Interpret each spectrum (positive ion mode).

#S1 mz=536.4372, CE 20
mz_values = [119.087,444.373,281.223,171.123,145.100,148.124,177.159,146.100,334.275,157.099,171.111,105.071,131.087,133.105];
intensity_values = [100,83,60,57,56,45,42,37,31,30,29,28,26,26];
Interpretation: Small ions: 131.087 C10H11+. Observed at 7.9 min.

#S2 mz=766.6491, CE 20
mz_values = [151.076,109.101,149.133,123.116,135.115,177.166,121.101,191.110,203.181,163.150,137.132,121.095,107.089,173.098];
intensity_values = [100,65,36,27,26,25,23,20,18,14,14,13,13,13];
label = ["C9H11O2+","C8H13+","C11H17+","C9H15+","","","C9H13+","","C15H23+","","C10H17+","","",""]
Interpretation: C53H84NO2+; most likely C53H80O2 as [M+NH4]+. No structure assigned. Confidence 0.82. Observed at 7.9 min.
Structure candidates for C53H80O2 [M+NH4]+, most likely first: Plastoquinone, CC(C)=CCCC(C)=CCCC(C)=CCCC(C)=CCCC(C)=CCCC(C)=CCCC(C)=CCCC(C)=CCCC(C)=CCC1=CC(=O)C(C)=C(C)C1=O, p=0.46 | CC(C)=CCCC(C)=CCCC(C)=CCCC(C)=CCCC(C)=CCCC=C(C)CCC(C)=CCCC(C)=CCCC(C)=CCC1=CC(=O)C(C)=C(C)C1=O, p=0.04 | something else, p=0.50

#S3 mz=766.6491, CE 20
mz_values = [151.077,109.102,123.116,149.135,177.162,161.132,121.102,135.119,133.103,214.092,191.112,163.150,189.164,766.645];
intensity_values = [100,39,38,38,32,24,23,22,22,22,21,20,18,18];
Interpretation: Best ion formula, uncertain: C53H84NO2+. This scan alone may not settle the call. Some main peaks are unassigned, so the spectrum may be mixed. Observed at 7.9 min.

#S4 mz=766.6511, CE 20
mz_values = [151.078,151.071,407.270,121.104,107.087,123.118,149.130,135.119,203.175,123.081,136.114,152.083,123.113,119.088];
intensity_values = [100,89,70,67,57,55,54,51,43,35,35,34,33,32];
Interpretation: Best ion formula, uncertain: C53H84NO2+. This scan alone may not settle the call. Some main peaks are unassigned, so the spectrum may be mixed. Observed at 7.9 min.

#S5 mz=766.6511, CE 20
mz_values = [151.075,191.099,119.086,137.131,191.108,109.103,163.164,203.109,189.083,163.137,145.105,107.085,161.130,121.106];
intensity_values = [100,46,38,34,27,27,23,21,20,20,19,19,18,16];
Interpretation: Best ion formula, uncertain: C53H84NO2+. This scan alone may not settle the call. Some main peaks are unassigned, so the spectrum may be mixed. Observed at 7.9 min.

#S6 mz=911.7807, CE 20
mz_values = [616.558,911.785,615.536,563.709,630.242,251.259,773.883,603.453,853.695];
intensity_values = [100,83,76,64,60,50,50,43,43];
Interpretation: Best ion formula, uncertain: C57H103N2O6+. Another ion of the same compound would help confirm this. Observed at 7.9 min.

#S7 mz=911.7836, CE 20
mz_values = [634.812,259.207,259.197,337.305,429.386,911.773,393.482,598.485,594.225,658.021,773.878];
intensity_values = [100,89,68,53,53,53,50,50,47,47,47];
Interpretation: Best ion formula, uncertain: C57H103N2O6+. Another ion of the same compound would help confirm this. Observed at 8.0 min.

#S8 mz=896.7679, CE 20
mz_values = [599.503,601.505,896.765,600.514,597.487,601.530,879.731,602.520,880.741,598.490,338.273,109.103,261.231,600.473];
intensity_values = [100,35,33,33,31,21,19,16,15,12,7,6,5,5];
label = ["C39H67O4+","","precursor","","C39H65O4+","","","","C56H98NO6+ (CH4 lost)","","","","",""]
Interpretation: The ion is C57H102NO6+. Likely class: Glycerolipids. This scan alone may not settle the call. Confidence 0.96. Observed at 8.0 min.

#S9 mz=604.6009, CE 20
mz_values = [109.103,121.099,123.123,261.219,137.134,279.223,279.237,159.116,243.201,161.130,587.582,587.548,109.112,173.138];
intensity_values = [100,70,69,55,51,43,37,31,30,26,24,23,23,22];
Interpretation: Best ion formula, uncertain: C40H78NO2+. Some main peaks are unassigned, so the spectrum may be mixed. Observed at 8.1 min.

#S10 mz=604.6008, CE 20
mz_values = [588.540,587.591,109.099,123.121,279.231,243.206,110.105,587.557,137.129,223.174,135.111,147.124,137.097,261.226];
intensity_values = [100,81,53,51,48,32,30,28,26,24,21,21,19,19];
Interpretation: Small ions: 147.124 C5H15N4O+. Observed at 8.1 min.

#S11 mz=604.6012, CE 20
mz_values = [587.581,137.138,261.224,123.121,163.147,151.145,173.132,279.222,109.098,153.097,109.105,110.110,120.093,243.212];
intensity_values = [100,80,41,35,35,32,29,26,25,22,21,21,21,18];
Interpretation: Best ion formula, uncertain: C40H78NO2+. Observed at 8.1 min.

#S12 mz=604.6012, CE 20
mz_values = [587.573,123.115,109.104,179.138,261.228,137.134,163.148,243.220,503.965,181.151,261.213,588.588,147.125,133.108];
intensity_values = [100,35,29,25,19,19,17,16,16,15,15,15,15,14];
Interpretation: Best ion formula, uncertain: C40H78NO2+. Observed at 8.1 min.

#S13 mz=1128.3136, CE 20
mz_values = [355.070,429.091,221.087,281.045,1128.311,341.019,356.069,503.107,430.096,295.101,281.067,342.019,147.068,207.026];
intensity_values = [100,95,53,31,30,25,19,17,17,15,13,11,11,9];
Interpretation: Likely siloxane background ion. Confidence 0.95. Observed at 8.1 min.

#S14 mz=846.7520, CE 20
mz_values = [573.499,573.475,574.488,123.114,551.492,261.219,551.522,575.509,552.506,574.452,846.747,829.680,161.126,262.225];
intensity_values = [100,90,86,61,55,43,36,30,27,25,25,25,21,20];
label = ["","","C36H64NO4+","","","","","","","","precursor","","",""]
Interpretation: Best ion formula, uncertain: C53H100NO6+. Confidence 0.75. Observed at 8.2 min.

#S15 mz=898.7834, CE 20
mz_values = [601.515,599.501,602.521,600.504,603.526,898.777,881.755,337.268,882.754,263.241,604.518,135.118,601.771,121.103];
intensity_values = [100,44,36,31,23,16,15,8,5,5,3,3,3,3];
label = ["C39H69O4+","C39H67O4+","","","","precursor","C57H101O6+ (NH3 lost)","","C56H100NO6+ (CH4 lost)","","","","",""]
Interpretation: The ion is C57H104NO6+. Likely class: Glycerolipids. This scan alone may not settle the call. Confidence 0.97. Observed at 8.3 min.

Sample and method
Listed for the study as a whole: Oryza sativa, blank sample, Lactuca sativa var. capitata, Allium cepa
Instrument: Waters Xevo G2 Q-Tof
Sample: growth med: soil (promix and vermiculite); organism: Lactuca sativa var. crispa; tissue: leaf, stem
Title: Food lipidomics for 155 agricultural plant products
